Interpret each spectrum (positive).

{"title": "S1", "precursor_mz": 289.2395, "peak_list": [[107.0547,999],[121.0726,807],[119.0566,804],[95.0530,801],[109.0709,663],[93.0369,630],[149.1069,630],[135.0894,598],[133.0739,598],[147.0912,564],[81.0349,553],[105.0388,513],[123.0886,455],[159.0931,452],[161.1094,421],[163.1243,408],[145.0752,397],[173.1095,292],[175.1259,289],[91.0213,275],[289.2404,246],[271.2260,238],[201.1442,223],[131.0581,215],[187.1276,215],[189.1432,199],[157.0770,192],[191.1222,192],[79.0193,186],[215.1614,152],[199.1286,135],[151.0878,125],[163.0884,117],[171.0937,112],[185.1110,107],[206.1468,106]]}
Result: By mass alone: 149.1069 C9H13N2+. No confident formula. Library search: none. Retention time: 459 s.

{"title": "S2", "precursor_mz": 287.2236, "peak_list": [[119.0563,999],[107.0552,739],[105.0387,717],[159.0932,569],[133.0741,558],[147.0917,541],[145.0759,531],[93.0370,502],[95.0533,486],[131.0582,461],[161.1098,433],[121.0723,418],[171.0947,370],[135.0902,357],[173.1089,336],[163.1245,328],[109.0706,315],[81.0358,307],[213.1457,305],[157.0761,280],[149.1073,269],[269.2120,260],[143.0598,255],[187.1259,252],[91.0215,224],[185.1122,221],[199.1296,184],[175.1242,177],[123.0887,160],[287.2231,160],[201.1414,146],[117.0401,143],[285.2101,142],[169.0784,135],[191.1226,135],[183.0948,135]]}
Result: Mass differences fit H2O to 269.2120. By mass alone: 157.0761 C10H9N2+, 149.1073 C9H13N2+, 145.0759 C9H9N2+. No confident formula. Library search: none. Retention time: 436 s.

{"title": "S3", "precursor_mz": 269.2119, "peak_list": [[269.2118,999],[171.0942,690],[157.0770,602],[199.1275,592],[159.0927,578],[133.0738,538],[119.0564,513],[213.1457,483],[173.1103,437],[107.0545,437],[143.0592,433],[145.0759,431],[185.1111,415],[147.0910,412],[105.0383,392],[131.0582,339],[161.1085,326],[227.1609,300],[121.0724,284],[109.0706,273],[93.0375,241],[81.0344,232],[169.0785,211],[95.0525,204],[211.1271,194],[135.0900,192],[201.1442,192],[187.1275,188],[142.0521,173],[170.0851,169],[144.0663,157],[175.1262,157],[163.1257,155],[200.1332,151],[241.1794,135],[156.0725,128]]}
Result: Mass differences fit C2H4 to 241.1794. No confident formula. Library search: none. Retention time: 439 s.

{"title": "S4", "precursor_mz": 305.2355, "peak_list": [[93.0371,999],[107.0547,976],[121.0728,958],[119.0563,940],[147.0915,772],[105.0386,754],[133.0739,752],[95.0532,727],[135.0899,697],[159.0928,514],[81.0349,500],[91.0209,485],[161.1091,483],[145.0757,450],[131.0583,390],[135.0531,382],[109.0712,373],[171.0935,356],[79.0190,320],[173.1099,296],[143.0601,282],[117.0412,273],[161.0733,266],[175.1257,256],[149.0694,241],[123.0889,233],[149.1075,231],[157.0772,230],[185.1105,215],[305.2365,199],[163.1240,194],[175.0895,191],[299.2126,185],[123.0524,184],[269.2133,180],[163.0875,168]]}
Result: Mass differences fit 2 H2O to 269.2133. By mass alone: 149.1075 C9H13N2+. No confident formula. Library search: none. Retention time: 433 s.

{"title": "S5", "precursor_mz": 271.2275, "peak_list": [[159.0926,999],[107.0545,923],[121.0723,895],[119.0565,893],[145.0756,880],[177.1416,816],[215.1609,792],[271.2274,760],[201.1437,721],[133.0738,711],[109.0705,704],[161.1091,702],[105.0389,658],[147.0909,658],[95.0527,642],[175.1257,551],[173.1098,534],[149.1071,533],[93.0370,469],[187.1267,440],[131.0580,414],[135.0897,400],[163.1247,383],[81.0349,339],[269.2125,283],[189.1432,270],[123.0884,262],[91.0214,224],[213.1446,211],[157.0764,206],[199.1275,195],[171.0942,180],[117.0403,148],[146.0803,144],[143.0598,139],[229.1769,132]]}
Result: No confident formula. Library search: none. Retention time: 453 s.

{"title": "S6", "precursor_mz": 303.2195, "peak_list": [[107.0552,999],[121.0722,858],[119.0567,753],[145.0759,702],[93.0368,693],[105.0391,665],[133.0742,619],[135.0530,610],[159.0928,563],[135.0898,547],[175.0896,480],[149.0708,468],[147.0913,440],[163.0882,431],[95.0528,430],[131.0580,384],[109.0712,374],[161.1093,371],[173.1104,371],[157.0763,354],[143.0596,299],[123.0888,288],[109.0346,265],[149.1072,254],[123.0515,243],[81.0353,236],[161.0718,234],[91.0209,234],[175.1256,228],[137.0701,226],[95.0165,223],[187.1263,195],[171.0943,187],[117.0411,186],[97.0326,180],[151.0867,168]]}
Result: By mass alone: 157.0763 C10H9N2+, 151.0867 C8H11N2O+, 149.1072 C9H13N2+, 145.0759 C9H9N2+. No confident formula. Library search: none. Retention time: 410 s.

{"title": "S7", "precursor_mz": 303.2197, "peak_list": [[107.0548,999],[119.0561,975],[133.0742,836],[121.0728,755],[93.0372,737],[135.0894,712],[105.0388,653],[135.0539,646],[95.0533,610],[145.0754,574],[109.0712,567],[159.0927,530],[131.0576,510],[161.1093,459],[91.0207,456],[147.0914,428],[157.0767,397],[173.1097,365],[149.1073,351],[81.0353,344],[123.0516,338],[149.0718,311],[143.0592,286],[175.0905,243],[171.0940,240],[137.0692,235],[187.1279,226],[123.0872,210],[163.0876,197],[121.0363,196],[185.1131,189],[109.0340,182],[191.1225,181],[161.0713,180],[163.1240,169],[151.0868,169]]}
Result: By mass alone: 151.0868 C8H11N2O+, 149.1073 C9H13N2+. No confident formula. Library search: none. Retention time: 465 s.

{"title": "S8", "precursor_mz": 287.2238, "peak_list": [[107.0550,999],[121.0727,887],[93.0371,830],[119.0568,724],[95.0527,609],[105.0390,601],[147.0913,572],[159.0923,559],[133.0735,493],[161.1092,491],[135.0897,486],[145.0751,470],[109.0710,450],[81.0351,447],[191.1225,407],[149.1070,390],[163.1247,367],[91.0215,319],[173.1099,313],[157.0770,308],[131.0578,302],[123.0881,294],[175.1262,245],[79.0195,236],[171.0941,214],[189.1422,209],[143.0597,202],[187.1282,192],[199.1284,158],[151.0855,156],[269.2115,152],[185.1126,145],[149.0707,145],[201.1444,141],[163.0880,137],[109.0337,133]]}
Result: Mass differences fit H2O to 269.2115. By mass alone: 149.1070 C9H13N2+. No confident formula. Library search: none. Retention time: 462 s.

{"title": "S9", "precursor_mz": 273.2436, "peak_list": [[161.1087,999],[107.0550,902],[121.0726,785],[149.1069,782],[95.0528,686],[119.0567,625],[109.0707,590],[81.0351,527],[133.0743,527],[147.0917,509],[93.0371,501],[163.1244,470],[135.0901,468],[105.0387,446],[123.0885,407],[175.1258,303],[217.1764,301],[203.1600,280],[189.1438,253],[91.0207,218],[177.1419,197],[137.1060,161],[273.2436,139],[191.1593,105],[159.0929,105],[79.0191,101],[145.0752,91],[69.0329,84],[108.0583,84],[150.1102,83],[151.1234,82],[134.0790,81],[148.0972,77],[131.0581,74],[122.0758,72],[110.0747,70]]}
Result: No confident formula. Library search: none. Retention time: 445 s.

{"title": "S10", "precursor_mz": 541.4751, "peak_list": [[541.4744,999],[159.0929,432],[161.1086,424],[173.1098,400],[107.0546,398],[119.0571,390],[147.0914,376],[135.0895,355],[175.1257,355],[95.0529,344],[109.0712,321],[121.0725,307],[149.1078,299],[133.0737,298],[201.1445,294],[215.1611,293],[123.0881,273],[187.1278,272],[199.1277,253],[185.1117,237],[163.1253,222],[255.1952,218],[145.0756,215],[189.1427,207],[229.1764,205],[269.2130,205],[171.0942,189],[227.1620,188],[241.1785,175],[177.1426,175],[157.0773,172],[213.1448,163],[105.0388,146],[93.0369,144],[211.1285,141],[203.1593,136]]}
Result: By mass alone: 149.1078 C9H13N2+, 145.0756 C9H9N2+. No confident formula. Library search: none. Retention time: 412 s.

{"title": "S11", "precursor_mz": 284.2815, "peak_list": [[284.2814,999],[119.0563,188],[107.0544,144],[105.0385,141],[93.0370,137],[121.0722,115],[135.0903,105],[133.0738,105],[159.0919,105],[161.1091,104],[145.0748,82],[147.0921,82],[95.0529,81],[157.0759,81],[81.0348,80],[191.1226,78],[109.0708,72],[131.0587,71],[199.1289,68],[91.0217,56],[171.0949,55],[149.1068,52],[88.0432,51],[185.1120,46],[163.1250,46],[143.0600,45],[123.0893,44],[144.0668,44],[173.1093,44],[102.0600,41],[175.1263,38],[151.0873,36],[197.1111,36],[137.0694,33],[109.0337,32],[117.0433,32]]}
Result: No confident formula. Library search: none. Retention time: 470 s.

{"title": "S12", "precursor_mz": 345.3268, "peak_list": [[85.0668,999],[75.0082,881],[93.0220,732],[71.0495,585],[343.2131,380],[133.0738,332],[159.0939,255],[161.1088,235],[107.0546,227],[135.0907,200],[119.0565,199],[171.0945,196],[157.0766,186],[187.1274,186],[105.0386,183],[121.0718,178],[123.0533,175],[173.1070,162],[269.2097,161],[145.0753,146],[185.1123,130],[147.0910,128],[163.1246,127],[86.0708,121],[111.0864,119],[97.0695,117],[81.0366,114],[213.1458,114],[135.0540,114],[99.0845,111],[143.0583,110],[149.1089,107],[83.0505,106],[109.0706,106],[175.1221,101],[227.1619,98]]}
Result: By mass alone: 75.0082 C2H3O3+, 71.0495 C4H7O+. No confident formula. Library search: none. Retention time: 443 s.

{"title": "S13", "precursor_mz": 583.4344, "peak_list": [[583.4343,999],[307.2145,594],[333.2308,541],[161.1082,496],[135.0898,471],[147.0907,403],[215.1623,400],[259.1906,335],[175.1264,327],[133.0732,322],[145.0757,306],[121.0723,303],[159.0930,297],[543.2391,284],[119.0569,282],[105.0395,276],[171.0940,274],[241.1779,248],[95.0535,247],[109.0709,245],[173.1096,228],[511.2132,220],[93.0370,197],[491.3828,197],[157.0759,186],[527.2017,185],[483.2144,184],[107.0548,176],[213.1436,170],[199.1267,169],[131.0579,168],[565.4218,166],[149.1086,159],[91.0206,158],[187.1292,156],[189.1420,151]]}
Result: Mass differences fit H2O to 565.4218. By mass alone: 157.0759 C10H9N2+, 145.0757 C9H9N2+. No confident formula. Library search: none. Retention time: 465 s.

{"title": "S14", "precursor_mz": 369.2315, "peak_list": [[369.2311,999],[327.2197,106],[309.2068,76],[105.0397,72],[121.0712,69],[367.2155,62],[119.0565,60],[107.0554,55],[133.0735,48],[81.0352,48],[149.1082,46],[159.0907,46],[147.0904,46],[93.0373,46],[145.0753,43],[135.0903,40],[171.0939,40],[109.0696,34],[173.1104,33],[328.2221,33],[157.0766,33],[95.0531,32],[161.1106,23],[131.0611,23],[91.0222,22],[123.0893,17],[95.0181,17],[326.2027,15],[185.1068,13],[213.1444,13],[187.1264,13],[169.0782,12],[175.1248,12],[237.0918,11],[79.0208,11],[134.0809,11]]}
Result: Mass differences fit C2H2O to 327.2197. By mass alone: 157.0766 C10H9N2+, 134.0809 C5H12NO3+. No confident formula. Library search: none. Retention time: 413 s.

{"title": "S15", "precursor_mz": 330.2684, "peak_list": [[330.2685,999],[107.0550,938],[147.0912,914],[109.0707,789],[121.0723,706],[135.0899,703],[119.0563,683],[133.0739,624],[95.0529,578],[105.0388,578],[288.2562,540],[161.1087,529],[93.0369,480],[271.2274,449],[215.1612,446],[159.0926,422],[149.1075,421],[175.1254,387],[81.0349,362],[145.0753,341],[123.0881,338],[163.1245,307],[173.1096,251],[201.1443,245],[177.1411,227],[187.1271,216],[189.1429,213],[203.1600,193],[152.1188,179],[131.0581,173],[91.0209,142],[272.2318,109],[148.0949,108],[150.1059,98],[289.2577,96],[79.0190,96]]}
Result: Mass differences fit C2H2O to 288.2562. No confident formula. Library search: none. Retention time: 452 s.

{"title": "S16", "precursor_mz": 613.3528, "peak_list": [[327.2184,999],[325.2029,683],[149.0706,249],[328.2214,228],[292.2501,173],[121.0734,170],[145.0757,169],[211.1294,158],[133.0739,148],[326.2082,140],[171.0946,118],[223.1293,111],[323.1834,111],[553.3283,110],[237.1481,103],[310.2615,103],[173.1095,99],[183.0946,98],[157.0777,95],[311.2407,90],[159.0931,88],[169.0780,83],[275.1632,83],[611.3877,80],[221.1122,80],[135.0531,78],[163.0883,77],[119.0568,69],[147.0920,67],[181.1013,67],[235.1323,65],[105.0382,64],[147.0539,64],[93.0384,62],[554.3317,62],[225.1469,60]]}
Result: By mass alone: 145.0757 C9H9N2+. No confident formula. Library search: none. Retention time: 412 s.

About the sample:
Species: Sarcophyton glaucum
MS platform: maXis
Extract: dichloromethane-methanol (1:1)
Strain: S. glaucum clade F
Method: C18 reverse phase, ESI positive, maXis
Setting: Short Drop-Off
Material: soft coral crude extract
Latitude and longitude as deposited: 7.27 N, 134.53 E
Project: Sarcophyton coral samples from Palau
Tags: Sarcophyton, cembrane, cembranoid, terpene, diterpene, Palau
